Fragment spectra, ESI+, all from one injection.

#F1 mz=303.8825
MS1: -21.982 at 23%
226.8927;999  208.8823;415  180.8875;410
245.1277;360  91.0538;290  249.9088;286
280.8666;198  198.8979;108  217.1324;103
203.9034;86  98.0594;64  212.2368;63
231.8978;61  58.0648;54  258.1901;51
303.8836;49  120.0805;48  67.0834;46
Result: Likely inorganic or metal-containing ion. (p = 0.80). Retention time: 470 s. Collision energy 35.

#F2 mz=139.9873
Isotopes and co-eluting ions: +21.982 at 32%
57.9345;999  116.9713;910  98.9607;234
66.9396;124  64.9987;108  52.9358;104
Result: Likely inorganic or metal-containing ion. (p = 0.80). Retention time: 471 s. Collision energy 35.

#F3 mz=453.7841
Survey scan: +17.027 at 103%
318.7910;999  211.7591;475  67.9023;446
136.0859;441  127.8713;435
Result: Likely inorganic or metal-containing ion. (p = 0.65). Retention time: 471 s. Collision energy 35.

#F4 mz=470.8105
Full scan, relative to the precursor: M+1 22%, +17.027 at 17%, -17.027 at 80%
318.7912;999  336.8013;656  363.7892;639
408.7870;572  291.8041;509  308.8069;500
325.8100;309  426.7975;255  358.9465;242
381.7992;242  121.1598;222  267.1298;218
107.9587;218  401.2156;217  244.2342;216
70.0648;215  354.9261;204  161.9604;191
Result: Likely inorganic or metal-containing ion. (p = 0.80). Retention time: 471 s. Collision energy 35.

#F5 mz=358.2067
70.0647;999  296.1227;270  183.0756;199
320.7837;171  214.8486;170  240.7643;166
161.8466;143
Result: Best ion formula, uncertain: C15H28N5O5+. A better scan would help confirm this. (p = 0.68). Retention time: 472 s. Collision energy 35.
Fragment ions: m/z 183.0756 C8H11N2O3+; m/z 70.0647 C4H8N+

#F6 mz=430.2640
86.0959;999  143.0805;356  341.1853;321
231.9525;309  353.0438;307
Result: Best ion formula, uncertain: C19H36N5O6+. A better scan would help confirm this. (p = 0.70). Retention time: 472 s. Collision energy 35.
Fragment ions: m/z 143.0805 C6H11N2O2+; m/z 86.0959 C5H12N+

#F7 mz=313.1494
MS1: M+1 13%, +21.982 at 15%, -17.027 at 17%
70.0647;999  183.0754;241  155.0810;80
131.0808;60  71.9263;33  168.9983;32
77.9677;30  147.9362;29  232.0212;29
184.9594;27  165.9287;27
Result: Ion C13H21N4O5+, likely [M+H]+ of C13H20N4O5; structure open. (p = 0.85). Retention time: 473 s. Collision energy 35.
Fragment ions: m/z 183.0754 C8H11N2O3+; m/z 155.0810 C7H11N2O2+; m/z 131.0808 C5H11N2O2+; m/z 70.0647 C4H8N+

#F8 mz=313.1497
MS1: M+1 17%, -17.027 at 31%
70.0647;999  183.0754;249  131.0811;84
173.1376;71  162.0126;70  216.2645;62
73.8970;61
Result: Ion C13H21N4O5+, likely [M+H]+ of C13H20N4O5; structure open. (p = 0.84). Retention time: 476 s. Collision energy 35.
Fragment ions: m/z 183.0754 C8H11N2O3+; m/z 131.0811 C5H11N2O2+; m/z 70.0647 C4H8N+

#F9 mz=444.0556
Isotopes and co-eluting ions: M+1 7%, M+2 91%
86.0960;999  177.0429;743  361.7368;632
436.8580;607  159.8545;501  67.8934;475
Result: Likely inorganic or metal-containing ion. (p = 0.65). Retention time: 480 s. Collision energy 35.

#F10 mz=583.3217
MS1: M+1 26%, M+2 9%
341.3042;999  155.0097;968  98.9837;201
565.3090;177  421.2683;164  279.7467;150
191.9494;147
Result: Probably LPI 18:0, C27H53O12P, as [M+H-H2O]+. (p = 0.76). Retention time: 480 s. Collision energy 35.
Fragment ions: m/z 565.3090 C27H50O10P+ (H2O lost); m/z 421.2683 C21H42O6P+; m/z 341.3042 C21H41O3+; m/z 155.0097 C3H8O5P+; m/z 98.9837 H4O4P+

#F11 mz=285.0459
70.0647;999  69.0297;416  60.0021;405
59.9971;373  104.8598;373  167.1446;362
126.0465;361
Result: Likely Sulfaethidole, CCc1nnc(NS(=O)(=O)c2ccc(N)cc2)s1 or a close isomer (C10H12N4O2S2, [M+H]+). A better scan would help confirm this. (p = 0.73). Retention time: 481 s. Collision energy 35.
Possible structures for C10H12N4O2S2 [M+H]+ (probability): Sulfaethidole, CCc1nnc(NS(=O)(=O)c2ccc(N)cc2)s1: 0.35; other: 0.65
Fragment ions: m/z 70.0647 C4H8N+

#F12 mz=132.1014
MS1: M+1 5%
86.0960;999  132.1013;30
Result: Ion C6H14NO2+, likely [M+H]+ of C6H13NO2; structure open. Likely class: Carboxylic acids and derivatives. (p = 0.80). Retention time: 482 s. Collision energy 35.
Possible structures for C6H13NO2 [M+H]+ (probability): Leucine, CC(C)CC(N)C(=O)O: 0.36; Norleucine, CCCCC(N)C(=O)O: 0.15; other: 0.49
Fragment ions: m/z 132.1013 C6H14NO2+ (precursor); m/z 86.0960 C5H12N+ (CH2O2 lost)

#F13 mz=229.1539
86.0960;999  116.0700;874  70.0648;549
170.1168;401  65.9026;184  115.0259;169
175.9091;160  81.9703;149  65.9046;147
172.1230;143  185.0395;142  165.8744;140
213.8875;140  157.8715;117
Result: Ion C11H21N2O3+, likely [M+H]+ of C11H20N2O3; structure open. Likely class: Carboxylic acids and derivatives. (p = 0.87). Retention time: 482 s. Collision energy 35.
Possible structures for C11H20N2O3 [M+H]+ (probability): Leucylproline, CC(C)CC(N)C(=O)N1CCCC1C(=O)O: 0.25; H-Ile-Pro-OH, CCC(C)C(N)C(=O)N1CCCC1C(=O)O: 0.16; other: 0.59
Fragment ions: m/z 170.1168 C9H16NO2+ (C2H5NO lost); m/z 116.0700 C5H10NO2+; m/z 86.0960 C5H12N+; m/z 70.0648 C4H8N+

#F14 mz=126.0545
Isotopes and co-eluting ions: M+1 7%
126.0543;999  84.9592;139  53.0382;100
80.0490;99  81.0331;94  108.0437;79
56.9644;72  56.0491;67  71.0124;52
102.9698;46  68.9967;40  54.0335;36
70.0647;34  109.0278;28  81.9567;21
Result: Ion C6H8NO2+, likely [M+H]+ of C6H7NO2; structure open. (p = 0.79). Retention time: 482 s. Collision energy 35.
Possible structures for C6H7NO2 [M+H]+ (probability): 7-methyl-4H-1,4-oxazepin-5-one, CC1=CC(=O)NC=CO1: 0.09; 2-methyl-4H-1,4-oxazepin-5-one, CC1=CNC(=O)C=CO1: 0.06; Cc1occc(=O)c1N (in silico): 0.04; 2-methyl-1,4-oxazepin-6-ol, CC1=CN=CC(O)=CO1: 0.03; Cc1c(N)occc1=O (in silico): 0.03; other: 0.75
Fragment ions: m/z 126.0543 C6H8NO2+ (precursor); m/z 109.0278 C6H5O2+ (NH3 lost); m/z 108.0437 C6H6NO+ (H2O lost); m/z 81.0331 C5H5O+ (CH3NO lost); m/z 80.0490 C5H6N+ (CH2O2 lost); m/z 71.0124 C3H3O2+ (C3H5N lost); m/z 70.0647 C4H8N+ (C2O2 lost); m/z 68.9967 C3HO2+ (C3H7N lost); m/z 56.0491 C3H6N+ (C3H2O2 lost); m/z 54.0335 C3H4N+ (C3H4O2 lost); m/z 53.0382 C4H5+ (C2H3NO2 lost)

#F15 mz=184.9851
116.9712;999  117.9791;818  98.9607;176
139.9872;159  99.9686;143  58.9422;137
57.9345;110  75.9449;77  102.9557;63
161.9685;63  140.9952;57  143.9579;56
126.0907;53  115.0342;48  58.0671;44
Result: Likely inorganic or metal-containing ion. (p = 0.80). Retention time: 483 s. Collision energy 35.

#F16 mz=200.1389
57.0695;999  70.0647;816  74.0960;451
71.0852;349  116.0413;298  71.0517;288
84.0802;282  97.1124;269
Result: Best ion formula, uncertain: C9H18N3O2+. (p = 0.90). Retention time: 484 s. Collision energy 35.
Fragment ions: m/z 84.0802 C5H10N+; m/z 74.0960 C4H12N+; m/z 71.0852 C5H11+; m/z 70.0647 C4H8N+; m/z 57.0695 C4H9+

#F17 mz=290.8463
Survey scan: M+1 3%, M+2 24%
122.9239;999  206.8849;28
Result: Likely inorganic or metal-containing ion. (p = 0.65). Retention time: 485 s. Collision energy 35.

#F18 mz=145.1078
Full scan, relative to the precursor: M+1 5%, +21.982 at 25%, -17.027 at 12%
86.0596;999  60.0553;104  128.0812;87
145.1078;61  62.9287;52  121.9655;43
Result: Likely 4-guanidinobutanamide, NC(=O)CCCN=C(N)N (C5H12N4O, [M+H]+). (p = 0.82). Retention time: 485 s. Collision energy 35.
Possible structures for C5H12N4O [M+H]+ (probability): 4-guanidinobutanamide, NC(=O)CCCN=C(N)N: 0.82; other: 0.18
Fragment ions: m/z 145.1078 C5H13N4O+ (precursor); m/z 128.0812 C5H10N3O+ (NH3 lost); m/z 86.0596 C4H8NO+ (CH5N3 lost)

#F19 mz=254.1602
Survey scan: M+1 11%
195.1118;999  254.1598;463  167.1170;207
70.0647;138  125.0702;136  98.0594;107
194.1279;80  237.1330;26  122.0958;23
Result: Tentatively Verpacamide A, NC(N)=NCCCC1NC(=O)C2CCCN2C1=O or a related isomer (C11H19N5O2, [M+H]+). Likely class: Carboxylic acids and derivatives. (p = 0.59). Retention time: 485 s. Collision energy 35.
Possible structures for C11H19N5O2 [M+H]+ (probability): Verpacamide A, NC(N)=NCCCC1NC(=O)C2CCCN2C1=O: 0.59; other: 0.41
Fragment ions: m/z 254.1598 C11H20N5O2+ (precursor); m/z 195.1118 C10H15N2O2+ (CH5N3 lost); m/z 194.1279 C10H16N3O+ (CH4N2O lost); m/z 167.1170 C9H15N2O+ (C2H5N3O lost); m/z 125.0702 C6H9N2O+; m/z 98.0594 C5H8NO+; m/z 70.0647 C4H8N+

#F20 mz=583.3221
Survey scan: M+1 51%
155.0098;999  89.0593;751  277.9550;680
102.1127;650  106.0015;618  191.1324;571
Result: Best ion formula, uncertain: C32H48NaO8+. (p = 0.68). Retention time: 486 s. Collision energy 35.

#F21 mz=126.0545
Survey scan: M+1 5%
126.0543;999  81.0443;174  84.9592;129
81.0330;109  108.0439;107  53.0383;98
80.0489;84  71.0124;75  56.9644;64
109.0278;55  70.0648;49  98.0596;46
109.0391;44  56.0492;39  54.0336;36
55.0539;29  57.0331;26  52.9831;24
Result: Ion C6H8NO2+, likely [M+H]+ of C6H7NO2; structure open. (p = 0.92). Retention time: 486 s. Collision energy 35.
Possible structures for C6H7NO2 [M+H]+ (probability): 2-methyl-4H-1,4-oxazepin-5-one, CC1=CNC(=O)C=CO1: 0.08; Cc1c[nH]c(=O)cc1O: 0.07; 2H-oxazocin-6-ol, Oc1ccc[nH]occ1: 0.04; 4-hydroxy-2-methyl-3H-pyridin-6-one, CC1=NC(=O)C=C(O)C1: 0.04; other: 0.77
Fragment ions: m/z 126.0543 C6H8NO2+ (precursor); m/z 109.0278 C6H5O2+ (NH3 lost); m/z 108.0439 C6H6NO+ (H2O lost); m/z 98.0596 C5H8NO+ (CO lost); m/z 81.0330 C5H5O+ (CH3NO lost); m/z 80.0489 C5H6N+ (CH2O2 lost); m/z 71.0124 C3H3O2+ (C3H5N lost); m/z 70.0648 C4H8N+ (C2O2 lost); m/z 57.0331 C3H5O+ (C3H3NO lost); m/z 56.0492 C3H6N+ (C3H2O2 lost); m/z 55.0539 C4H7+ (C2HNO2 lost); m/z 54.0336 C3H4N+ (C3H4O2 lost); m/z 53.0383 C4H5+ (C2H3NO2 lost)

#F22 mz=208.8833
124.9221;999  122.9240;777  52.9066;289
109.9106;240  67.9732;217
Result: Likely inorganic or metal-containing ion. (p = 0.65). Retention time: 486 s. Collision energy 35.

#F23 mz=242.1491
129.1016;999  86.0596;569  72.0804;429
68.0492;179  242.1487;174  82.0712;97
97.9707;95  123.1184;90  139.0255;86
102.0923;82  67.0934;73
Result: Likely O=C(NCC(=O)N1CCCC1)C1CC(O)CN1 or a close isomer (C11H19N3O3, [M+H]+). Likely class: Carboxylic acids and derivatives. (p = 0.76) The spectrum may be mixed. Retention time: 490 s. Collision energy 35.
Possible structures for C11H19N3O3 [M+H]+ (probability): O=C(NCC(=O)N1CCCC1)C1CC(O)CN1: 0.76; other: 0.24
Fragment ions: m/z 242.1487 C11H20N3O3+ (precursor); m/z 129.1016 C6H13N2O+; m/z 86.0596 C4H8NO+; m/z 72.0804 C4H10N+; m/z 68.0492 C4H6N+

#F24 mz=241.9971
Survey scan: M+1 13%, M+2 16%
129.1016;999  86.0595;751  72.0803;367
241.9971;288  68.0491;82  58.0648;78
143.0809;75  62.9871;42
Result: No annotation. Retention time: 490 s. Collision energy 35.

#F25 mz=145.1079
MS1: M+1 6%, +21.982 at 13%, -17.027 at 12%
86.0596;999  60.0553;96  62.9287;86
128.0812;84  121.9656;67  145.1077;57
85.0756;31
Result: Likely 4-guanidinobutanamide, NC(=O)CCCN=C(N)N (C5H12N4O, [M+H]+). (p = 0.81). Retention time: 491 s. Collision energy 35.
Possible structures for C5H12N4O [M+H]+ (probability): 4-guanidinobutanamide, NC(=O)CCCN=C(N)N: 0.81; other: 0.19
Fragment ions: m/z 145.1077 C5H13N4O+ (precursor); m/z 128.0812 C5H10N3O+ (NH3 lost); m/z 86.0596 C4H8NO+ (CH5N3 lost)

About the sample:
Organism or sample type: Homo sapiens
Instrument: Obitrap ID-X Tribrid
Sample metadata: method: HILIC, positive ESI, metabolomics; decomposition stage: Fresh; material: tibial bone; clinical group: deceased body donor; time: 2-10 days (fresh, pre-placement)
Dataset: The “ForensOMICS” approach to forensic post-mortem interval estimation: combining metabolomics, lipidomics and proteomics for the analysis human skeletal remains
